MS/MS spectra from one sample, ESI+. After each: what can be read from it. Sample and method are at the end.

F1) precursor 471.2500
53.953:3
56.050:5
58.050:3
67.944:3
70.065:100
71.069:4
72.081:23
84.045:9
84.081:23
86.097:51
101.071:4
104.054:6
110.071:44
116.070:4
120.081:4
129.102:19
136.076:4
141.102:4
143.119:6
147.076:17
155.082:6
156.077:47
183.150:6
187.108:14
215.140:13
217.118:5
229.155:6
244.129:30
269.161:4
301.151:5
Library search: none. No confident formula. By mass alone: 156.077 C6H10N3O2+, 110.071 C5H8N3+, 86.097 C5H12N+, 72.081 C4H10N+, 70.065 C4H8N+. RT 1.8 min.

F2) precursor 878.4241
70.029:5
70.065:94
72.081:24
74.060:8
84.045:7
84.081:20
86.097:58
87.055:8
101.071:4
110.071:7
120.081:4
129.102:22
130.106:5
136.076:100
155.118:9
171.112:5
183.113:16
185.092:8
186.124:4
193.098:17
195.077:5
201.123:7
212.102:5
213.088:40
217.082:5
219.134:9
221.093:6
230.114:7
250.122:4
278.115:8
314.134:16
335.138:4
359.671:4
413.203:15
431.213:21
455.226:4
Tentative composition C39H60N9O14+. RT 2.7 min.

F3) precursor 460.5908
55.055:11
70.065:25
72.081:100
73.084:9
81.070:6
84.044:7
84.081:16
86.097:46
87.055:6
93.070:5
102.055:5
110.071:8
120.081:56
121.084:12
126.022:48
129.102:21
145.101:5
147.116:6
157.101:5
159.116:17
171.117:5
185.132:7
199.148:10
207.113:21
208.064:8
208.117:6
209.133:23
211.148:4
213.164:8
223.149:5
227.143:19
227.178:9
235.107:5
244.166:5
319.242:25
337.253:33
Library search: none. No confident formula. By mass alone: 159.116 C12H15+, 120.081 C8H10N+, 86.097 C5H12N+, 72.081 C4H10N+, 70.065 C4H8N+. RT 3.4 min.

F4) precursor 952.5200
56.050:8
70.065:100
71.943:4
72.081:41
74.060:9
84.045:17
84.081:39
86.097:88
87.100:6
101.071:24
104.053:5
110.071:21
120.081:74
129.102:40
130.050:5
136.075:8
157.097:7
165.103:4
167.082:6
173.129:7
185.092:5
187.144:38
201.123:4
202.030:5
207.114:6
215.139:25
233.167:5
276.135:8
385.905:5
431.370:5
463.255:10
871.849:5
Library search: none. No confident formula. By mass alone: 120.081 C8H10N+, 86.097 C5H12N+, 84.081 C5H10N+, 72.081 C4H10N+, 70.065 C4H8N+. RT 3.9 min.

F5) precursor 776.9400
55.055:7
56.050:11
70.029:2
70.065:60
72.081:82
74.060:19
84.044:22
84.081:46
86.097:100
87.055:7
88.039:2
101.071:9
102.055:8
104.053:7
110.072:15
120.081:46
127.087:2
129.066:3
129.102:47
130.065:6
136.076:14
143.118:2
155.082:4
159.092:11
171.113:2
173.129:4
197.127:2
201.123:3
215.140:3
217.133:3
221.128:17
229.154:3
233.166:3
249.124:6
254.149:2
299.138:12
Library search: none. No confident formula. By mass alone: 120.081 C8H10N+, 86.097 C5H12N+, 84.081 C5H10N+, 72.081 C4H10N+, 70.065 C4H8N+. RT 4.0 min.

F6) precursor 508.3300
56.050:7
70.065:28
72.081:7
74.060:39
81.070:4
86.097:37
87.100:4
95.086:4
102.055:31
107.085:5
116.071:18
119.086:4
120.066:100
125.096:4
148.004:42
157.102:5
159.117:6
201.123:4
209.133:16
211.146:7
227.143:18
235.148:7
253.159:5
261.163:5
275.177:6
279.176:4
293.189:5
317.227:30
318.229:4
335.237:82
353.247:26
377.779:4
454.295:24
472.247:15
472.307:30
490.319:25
Ion C28H46NO7+, likely [M+H]+ of C28H45NO7; structure open. Class: Steroids and steroid derivatives. RT 4.1 min.

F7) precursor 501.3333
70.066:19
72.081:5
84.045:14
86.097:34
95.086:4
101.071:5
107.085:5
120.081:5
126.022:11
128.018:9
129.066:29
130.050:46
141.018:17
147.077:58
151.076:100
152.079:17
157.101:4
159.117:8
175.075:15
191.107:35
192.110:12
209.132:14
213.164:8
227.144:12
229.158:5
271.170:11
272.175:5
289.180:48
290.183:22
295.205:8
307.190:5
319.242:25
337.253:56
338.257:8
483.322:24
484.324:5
[M+H-2H2O]+ of C29H48N2O7; probably Gln-CA, CC(CCC(=O)NC(CCC(N)=O)C(=O)O)C1CCC2C3C(O)CC4CC(O)CCC4(C)C3CC(O)C12C or a near isomer. Class: Steroids and steroid derivatives. A better scan would help confirm this. RT 4.3 min.
Chance of each structure for C29H48N2O7 [M+H-2H2O]+: Gln-CA, CC(CCC(=O)NC(CCC(N)=O)C(=O)O)C1CCC2C3C(O)CC4CC(O)CCC4(C)C3CC(O)C12C (42%); other (58%)

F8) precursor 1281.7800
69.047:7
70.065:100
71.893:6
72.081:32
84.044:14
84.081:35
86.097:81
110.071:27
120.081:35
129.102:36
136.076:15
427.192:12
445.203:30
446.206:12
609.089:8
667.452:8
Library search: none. No confident formula. By mass alone: 120.081 C8H10N+, 86.097 C5H12N+, 84.081 C5H10N+, 72.081 C4H10N+, 70.065 C4H8N+. RT 4.7 min.

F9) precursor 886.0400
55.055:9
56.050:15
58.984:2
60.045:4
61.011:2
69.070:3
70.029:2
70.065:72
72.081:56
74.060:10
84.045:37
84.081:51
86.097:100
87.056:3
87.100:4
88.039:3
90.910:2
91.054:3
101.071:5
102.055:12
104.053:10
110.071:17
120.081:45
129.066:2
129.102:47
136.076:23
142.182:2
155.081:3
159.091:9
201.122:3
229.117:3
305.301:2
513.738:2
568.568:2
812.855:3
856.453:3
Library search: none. No confident formula. By mass alone: 120.081 C8H10N+, 86.097 C5H12N+, 84.081 C5H10N+, 72.081 C4H10N+, 70.065 C4H8N+. RT 4.8 min.

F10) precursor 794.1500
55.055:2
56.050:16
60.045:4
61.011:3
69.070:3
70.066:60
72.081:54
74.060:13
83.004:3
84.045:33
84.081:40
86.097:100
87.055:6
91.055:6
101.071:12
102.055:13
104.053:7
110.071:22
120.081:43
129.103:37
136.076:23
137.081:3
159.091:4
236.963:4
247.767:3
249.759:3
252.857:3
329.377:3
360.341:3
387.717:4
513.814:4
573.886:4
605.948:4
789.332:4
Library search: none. No confident formula. By mass alone: 120.081 C8H10N+, 86.097 C5H12N+, 84.081 C5H10N+, 72.081 C4H10N+, 70.066 C4H8N+. RT 5.3 min.

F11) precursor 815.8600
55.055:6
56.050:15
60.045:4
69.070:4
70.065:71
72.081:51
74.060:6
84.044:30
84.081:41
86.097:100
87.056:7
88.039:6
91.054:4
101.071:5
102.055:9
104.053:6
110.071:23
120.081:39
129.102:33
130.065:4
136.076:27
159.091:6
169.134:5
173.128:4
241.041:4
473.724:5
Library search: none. No confident formula. By mass alone: 120.081 C8H10N+, 86.097 C5H12N+, 84.081 C5H10N+, 72.081 C4H10N+, 70.065 C4H8N+. RT 5.5 min.

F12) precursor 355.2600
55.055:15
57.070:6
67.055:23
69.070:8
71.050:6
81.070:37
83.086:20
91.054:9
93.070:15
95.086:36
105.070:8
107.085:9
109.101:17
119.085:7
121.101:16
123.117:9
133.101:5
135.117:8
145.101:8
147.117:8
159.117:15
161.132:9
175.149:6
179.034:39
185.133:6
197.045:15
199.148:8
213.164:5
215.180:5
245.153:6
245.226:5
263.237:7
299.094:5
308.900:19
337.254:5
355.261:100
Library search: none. No confident formula. By mass alone: 109.101 C8H13+, 95.086 C7H11+, 83.086 C6H11+, 81.070 C6H9+, 67.055 C5H7+. RT 6.1 min.

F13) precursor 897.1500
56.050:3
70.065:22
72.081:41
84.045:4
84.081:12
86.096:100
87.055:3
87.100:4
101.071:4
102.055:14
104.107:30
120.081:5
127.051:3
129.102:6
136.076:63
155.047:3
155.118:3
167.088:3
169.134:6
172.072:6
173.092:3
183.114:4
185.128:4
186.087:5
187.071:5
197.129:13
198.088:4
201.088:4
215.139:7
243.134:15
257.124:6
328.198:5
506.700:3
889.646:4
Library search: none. No confident formula. By mass alone: 136.076 C8H10NO+, 104.107 C5H14NO+, 86.096 C5H12N+, 72.081 C4H10N+, 70.065 C4H8N+. RT 6.3 min.

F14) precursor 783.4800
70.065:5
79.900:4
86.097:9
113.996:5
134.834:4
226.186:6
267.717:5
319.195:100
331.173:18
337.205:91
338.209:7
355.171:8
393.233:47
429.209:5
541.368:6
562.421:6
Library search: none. No confident formula. By mass alone: 86.097 C5H12N+, 70.065 C4H8N+. RT 7.4 min.

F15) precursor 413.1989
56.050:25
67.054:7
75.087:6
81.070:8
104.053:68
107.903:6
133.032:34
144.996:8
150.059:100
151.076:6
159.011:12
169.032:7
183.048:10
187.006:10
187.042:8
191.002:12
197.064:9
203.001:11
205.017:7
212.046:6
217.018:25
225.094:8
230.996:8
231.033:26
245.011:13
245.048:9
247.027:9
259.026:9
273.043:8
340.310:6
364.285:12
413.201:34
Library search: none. No confident formula. By mass alone: 81.070 C6H9+, 67.054 C5H7+, 56.050 C3H6N+. RT 7.5 min.

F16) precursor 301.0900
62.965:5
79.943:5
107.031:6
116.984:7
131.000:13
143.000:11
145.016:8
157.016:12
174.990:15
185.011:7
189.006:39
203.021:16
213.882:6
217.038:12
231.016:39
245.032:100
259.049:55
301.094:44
Reads as metal adduct ion. RT 7.8 min.

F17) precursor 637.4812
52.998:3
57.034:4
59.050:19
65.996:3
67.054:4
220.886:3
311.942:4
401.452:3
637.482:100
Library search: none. Candidate ion formulas, none certain: C41H65O5+ (49% of fragment height). By mass alone: 67.054 C5H7+, 59.050 C3H7O+, 57.034 C3H5O+. RT 10.1 min.

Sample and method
Source: Mus musculus
Acquired on: Q Exactive
Extract: methanol-water (1:1)
Method: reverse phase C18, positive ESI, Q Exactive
Dataset: ABX 3D Mouse Plates 1-16
